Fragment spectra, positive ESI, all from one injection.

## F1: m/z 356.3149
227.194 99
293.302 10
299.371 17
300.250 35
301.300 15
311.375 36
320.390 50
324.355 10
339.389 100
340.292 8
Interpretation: Best ion formula, uncertain: C21H42NO3+. Some main peaks are unassigned, so the spectrum may be mixed. Elutes at 16.3 min.

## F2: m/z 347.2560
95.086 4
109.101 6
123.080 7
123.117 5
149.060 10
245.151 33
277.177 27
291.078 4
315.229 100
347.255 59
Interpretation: Mass differences fit CH4O to 315.229. By mass alone: 123.117 C9H15+, 109.101 C8H13+. Tentative formulas, best first: C20H36NaO3+ 0.08. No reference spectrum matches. Elutes at 17.0 min.

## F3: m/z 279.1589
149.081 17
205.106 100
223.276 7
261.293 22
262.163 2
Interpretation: Ion formula C16H23O4+; adduct and structure open. This scan alone may not settle the call. Some main peaks are unassigned, so the spectrum may be mixed. Elutes at 17.2 min.

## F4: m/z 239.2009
95.086 21 C7H11+ loss of C8H16O2
109.101 33 C8H13+ loss of C7H14O2
113.060 30 C6H9O2+ loss of C9H18
123.117 31 C9H15+ loss of C6H12O2
137.132 25 C10H17+ loss of C5H10O2
182.154 100
193.195 30 C14H25+ loss of CH2O2
196.169 33
221.188 39
222.185 39
Interpretation: C15H27O2+; most likely C15H26O2 as [M+H]+. No structure assigned. Elutes at 16.2 min.

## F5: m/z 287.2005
123.117 4 C9H15+ loss of C10H12O2
135.080 3 C9H11O+ loss of C10H16O
149.060 17 C9H9O2+ loss of C10H18
165.127 4 C11H17O+ loss of C8H10O
177.067 4
203.107 7 C13H15O2+ loss of C6H12
217.122 9 C14H17O2+ loss of C5H10
231.138 3 C15H19O2+ loss of C4H8
269.190 3 C19H25O+ loss of H2O
287.200 100 C19H27O2+ precursor
Interpretation: C19H27O2+; most likely C19H26O2 as [M+H]+. No structure assigned. Elutes at 16.3 min.

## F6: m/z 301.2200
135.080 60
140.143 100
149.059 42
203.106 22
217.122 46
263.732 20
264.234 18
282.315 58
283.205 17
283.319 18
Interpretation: Formula: undetermined. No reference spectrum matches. Elutes at 16.4 min.

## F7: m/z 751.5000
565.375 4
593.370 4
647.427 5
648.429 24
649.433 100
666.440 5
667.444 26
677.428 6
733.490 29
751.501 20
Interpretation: Mass differences fit H2O to 733.490. Tentative formulas, best first: C41H72N2O8P+ 0.43. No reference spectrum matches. Elutes at 16.9 min.

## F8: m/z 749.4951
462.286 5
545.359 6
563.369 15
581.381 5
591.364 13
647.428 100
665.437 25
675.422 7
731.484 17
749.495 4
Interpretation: Mass differences fit H2O to 731.484. Tentative formulas, best first: C46H69O8+ 0.62; C44H70NaO8+ 0.24; C41H69N2O10+ 0.11. The first would be C46H68O8 as [M+H]+. Under C46H69O8+: fragment formulas: 731.484 C46H67O7+, 675.422 C42H59O7+, 665.437 C41H61O7+, 647.428 C41H59O6+, 591.364 C37H51O6+, 581.381 C36H53O6+, 563.369 C36H51O5+, 545.359 C36H49O4+. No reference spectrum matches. Elutes at 16.5 min.

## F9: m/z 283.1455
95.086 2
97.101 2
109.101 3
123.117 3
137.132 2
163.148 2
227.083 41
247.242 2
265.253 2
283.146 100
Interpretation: Mass differences fit C4H8 to 227.083. By mass alone: 137.132 C10H17+, 123.117 C9H15+, 109.101 C8H13+, 97.101 C7H13+, 95.086 C7H11+. Tentative formulas, best first: C16H24ClO2+ 0.09. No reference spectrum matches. Elutes at 16.8 min.

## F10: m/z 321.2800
95.086 16 C7H11+
109.101 27 C8H13+
121.101 15 C9H13+
123.117 26 C9H15+ loss of C12H22O2
137.096 22 C9H13O+ loss of C12H24O
137.132 12 C10H17+ loss of C11H20O2
151.112 12 C10H15O+ loss of C11H22O
293.154 15
303.269 12 C21H35O+ loss of H2O
321.278 100 C21H37O2+ precursor
Interpretation: Best ion formula, uncertain: C21H37O2+. Elutes at 17.0 min.

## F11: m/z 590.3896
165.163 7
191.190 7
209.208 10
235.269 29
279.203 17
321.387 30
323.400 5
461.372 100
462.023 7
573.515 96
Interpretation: Ion formula C30H56NO10+; adduct and structure open. This scan alone may not settle the call. Some main peaks are unassigned, so the spectrum may be mixed. Elutes at 16.4 min.

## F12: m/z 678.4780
121.065 18 C8H9O+
131.070 8 C6H11O3+
133.086 100 C6H13O3+
147.080 16 C10H11O+
149.096 7 C10H13O+
165.091 23 C10H13O2+
177.112 24 C8H17O4+
209.117 9 C12H17O3+
247.205 50 C17H27O+
291.232 77 C19H31O2+
Interpretation: [M+NH4]+ of C35H64O11; a weak lead is CCCCCCCCCc1ccc(OCCOCCOCCOCCOCCOCCOCCOCCOCCOCCO)cc1 or something close to it. Elutes at 16.7 min.
Ranked candidates for C35H64O11 [M+NH4]+: CCCCCCCCCc1ccc(OCCOCCOCCOCCOCCOCCOCCOCCOCCOCCO)cc1 (34%); CC(C)CC(C)CC(C)c1ccc(OCCOCCOCCOCCOCCOCCOCCOCCOCCOCCO)cc1 (6%); CCC(C)CCC(CC)c1ccc(OCCOCCOCCOCCOCCOCCOCCOCCOCCOCCO)cc1 (6%); CCCCCCC(C)(C)c1ccc(OCCOCCOCCOCCOCCOCCOCCOCCOCCOCCO)cc1 (4%); CC(C)CCCCCCc1ccc(OCCOCCOCCOCCOCCOCCOCCOCCOCCOCCO)cc1 (3%); none of these (47%)

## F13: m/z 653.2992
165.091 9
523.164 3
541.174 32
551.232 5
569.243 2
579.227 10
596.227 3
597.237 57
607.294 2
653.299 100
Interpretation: Mass differences fit C4H8 to 597.237. Tentative formulas, best first: C29H49O16+ 0.86. The first would be C29H48O16 as [M+H]+. Under C29H49O16+: peaks explained: 597.237 C25H41O16+, 579.227 C25H39O15+, 551.232 C24H39O14+, 541.174 C21H33O16+, 523.164 C21H31O15+, 165.091 C10H13O2+. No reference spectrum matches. Elutes at 16.6 min.

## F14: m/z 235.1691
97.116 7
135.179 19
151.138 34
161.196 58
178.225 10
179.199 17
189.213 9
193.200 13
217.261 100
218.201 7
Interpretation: Ion formula C15H23O2+; adduct and structure open. This scan alone may not settle the call. Some main peaks are unassigned, so the spectrum may be mixed. Elutes at 16.7 min.

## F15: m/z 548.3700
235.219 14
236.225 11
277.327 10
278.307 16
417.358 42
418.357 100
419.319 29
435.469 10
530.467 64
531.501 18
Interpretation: Best ion formula, uncertain: C28H55NO7P+. This scan alone may not settle the call. Elutes at 16.9 min.

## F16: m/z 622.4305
135.080 60 C9H11O+
173.096 36 C12H13O+
184.073 25 C9H12O4+•
201.128 19 C14H17O+
253.143 17 C14H21O4+
283.018 13
309.206 100 C18H29O4+
323.259 20 C20H35O3+
509.362 10 C33H49O4+ loss of C2H11NO4
566.215 23
Interpretation: C35H60NO8+; most likely C35H56O8 as [M+NH4]+. No structure assigned. Class: Benzene and substituted derivatives. Elutes at 16.6 min.

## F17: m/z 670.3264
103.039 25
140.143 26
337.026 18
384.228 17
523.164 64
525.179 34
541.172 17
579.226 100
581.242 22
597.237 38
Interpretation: By mass alone: 140.143 C9H18N+, 103.039 C4H7O3+. Formula: undetermined. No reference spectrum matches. Elutes at 16.9 min.

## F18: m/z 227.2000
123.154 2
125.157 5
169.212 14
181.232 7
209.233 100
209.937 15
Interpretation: C14H27O2+; most likely C14H26O2 as [M+H]+. No structure assigned. Some main peaks are unassigned, so the spectrum may be mixed. Elutes at 17.2 min.

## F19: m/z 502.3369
103.039 100 C4H7O3+
121.065 19 C8H9O+
133.086 4 C6H13O3+
147.065 6 C6H11O4+
147.080 4 C10H11O+
165.091 21 C10H13O2+
209.117 12 C12H17O3+
233.190 12 C16H25O+
277.216 18 C18H29O2+
373.185 6 C18H29O8+ loss of C8H19N
Interpretation: [M+NH4]+ of C26H44O8; best candidate, uncertain: CC(C)(C)CC(C)(C)c1ccc(OCCOCCOCCOCCOCCOCC(=O)O)cc1. Elutes at 17.2 min.
Ranked candidates for C26H44O8 [M+NH4]+: CC(C)(C)CC(C)(C)c1ccc(OCCOCCOCCOCCOCCOCC(=O)O)cc1 (68%); CCCCCC(C)(C)c1ccc(OCCOCCOCCOCCOCCOCC(=O)O)cc1 (5%); CCCCCCCCc1ccc(OCCOCCOCCOCCOCCOCC(=O)O)cc1 (4%); none of these (23%)

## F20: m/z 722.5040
121.065 18 C8H9O+
131.070 9 C6H11O3+
133.086 100 C6H13O3+
147.080 16 C10H11O+
149.096 7 C10H13O+
165.091 18 C10H13O2+
177.112 22 C8H17O4+
247.205 52 C17H27O+
273.221 7 C19H29O+
291.232 72 C19H31O2+
Interpretation: [M+NH4]+ of C37H68O12; a weak lead is CCCCCCCCCc1ccc(OCCOCCOCCOCCOCCOCCOCCOCCOCCOCCOCCO)cc1 or something close to it. Elutes at 16.5 min.
Ranked candidates for C37H68O12 [M+NH4]+: CCCCCCCCCc1ccc(OCCOCCOCCOCCOCCOCCOCCOCCOCCOCCOCCO)cc1 (39%); CCCCCCC(C)(C)c1ccc(OCCOCCOCCOCCOCCOCCOCCOCCOCCOCCOCCO)cc1 (5%); CCC(C)CCC(CC)c1ccc(OCCOCCOCCOCCOCCOCCOCCOCCOCCOCCOCCO)cc1 (5%); CCCCCC(C)(CC)c1ccc(OCCOCCOCCOCCOCCOCCOCCOCCOCCOCCOCCO)cc1 (4%); none of these (47%)

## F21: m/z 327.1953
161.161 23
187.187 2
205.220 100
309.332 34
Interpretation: Ion formula C21H27O3+; adduct and structure open. This scan alone may not settle the call. Some main peaks are unassigned, so the spectrum may be mixed. Elutes at 17.0 min.

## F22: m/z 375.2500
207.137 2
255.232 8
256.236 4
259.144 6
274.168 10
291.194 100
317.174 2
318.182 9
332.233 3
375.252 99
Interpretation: Tentative formulas, best first: C21H36NaO4+ 0.09. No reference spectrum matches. Elutes at 16.6 min.

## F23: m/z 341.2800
99.092 15 C5H11N2+
112.076 27 C6H10NO+
121.101 14 C9H13+
123.117 26 C9H15+
126.091 17 C7H12NO+
138.128 100 C9H16N+
168.138 12 C10H18NO+ loss of C9H19NO2
169.133 11 C9H17N2O+ loss of C10H20O2
183.149 61 C10H19N2O+ loss of C9H18O2
285.150 10
Interpretation: Best ion formula, uncertain: C19H37N2O3+. Elutes at 16.8 min.

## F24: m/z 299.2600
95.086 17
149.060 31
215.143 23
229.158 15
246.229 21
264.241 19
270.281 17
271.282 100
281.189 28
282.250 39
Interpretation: By mass alone: 95.086 C7H11+. Formula: undetermined. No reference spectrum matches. Elutes at 16.8 min.

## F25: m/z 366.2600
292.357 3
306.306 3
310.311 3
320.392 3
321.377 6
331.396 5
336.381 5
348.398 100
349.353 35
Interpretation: Best ion formula, uncertain: C21H36NO4+. This scan alone may not settle the call. Some main peaks are unassigned, so the spectrum may be mixed. Elutes at 17.0 min.

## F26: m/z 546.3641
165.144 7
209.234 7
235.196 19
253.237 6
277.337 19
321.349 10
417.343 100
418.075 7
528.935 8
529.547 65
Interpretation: Ion formula C28H52NO9+; adduct and structure open. This scan alone may not settle the call. Elutes at 16.7 min.

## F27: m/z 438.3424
100.112 14
140.144 2
227.200 100 C14H27O2+
283.145 3
283.187 3
325.234 10
326.238 9
Interpretation: [M+NH4]+ of C22H44O7; a weak lead is CCCCCCCCCCCC(=O)OCCOCCOCCOCCOCCO or something close to it. Elutes at 17.0 min.
Ranked candidates for C22H44O7 [M+NH4]+: CCCCCCCCCCCC(=O)OCCOCCOCCOCCOCCO (68%); none of these (32%)

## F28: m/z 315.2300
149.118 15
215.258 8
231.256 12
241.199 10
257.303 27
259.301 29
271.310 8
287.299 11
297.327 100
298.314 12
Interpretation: Best ion formula, uncertain: C21H31O2+. This scan alone may not settle the call. Elutes at 17.1 min.

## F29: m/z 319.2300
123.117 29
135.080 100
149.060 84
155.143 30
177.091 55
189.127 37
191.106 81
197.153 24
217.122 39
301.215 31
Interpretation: Formula: undetermined. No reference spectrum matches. Elutes at 16.7 min.

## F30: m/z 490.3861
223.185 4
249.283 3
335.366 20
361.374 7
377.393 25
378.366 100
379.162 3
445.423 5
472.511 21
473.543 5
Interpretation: Best ion formula, uncertain: C30H52NO4+. Elutes at 17.2 min.

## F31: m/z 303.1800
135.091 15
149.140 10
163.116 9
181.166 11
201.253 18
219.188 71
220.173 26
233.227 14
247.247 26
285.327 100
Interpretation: By mass alone: 149.140 C5H17N4O+, 135.091 C8H11N2+. Formula: undetermined. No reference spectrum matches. Elutes at 16.7 min.

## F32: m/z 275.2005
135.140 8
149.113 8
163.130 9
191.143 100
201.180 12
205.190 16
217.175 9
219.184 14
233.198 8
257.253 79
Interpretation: Best ion formula, uncertain: C18H27O2+. This scan alone may not settle the call. Elutes at 16.9 min.

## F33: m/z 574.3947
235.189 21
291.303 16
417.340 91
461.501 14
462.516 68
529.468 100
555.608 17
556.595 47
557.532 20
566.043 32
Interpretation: Best ion formula, uncertain: C30H56NO9+. This scan alone may not settle the call. Some main peaks are unassigned, so the spectrum may be mixed. Elutes at 17.0 min.

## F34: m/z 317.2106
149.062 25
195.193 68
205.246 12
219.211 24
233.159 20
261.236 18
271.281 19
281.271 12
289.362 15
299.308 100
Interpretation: Ion formula C20H29O3+; adduct and structure open. This scan alone may not settle the call. Some main peaks are unassigned, so the spectrum may be mixed. Elutes at 16.3 min.

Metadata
Organism: Homo sapiens
Instrument: LTQ Orbitrap Velos
Preparation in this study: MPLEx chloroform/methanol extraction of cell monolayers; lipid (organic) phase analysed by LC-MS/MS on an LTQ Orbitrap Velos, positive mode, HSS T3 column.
This injection: treatment: icMERS-CoV infection; method: lipidomics LC-MS/MS positive mode, HSS T3 column, LTQ Orbitrap Velos; material: primary human airway epithelial cells; time: 24 h
Data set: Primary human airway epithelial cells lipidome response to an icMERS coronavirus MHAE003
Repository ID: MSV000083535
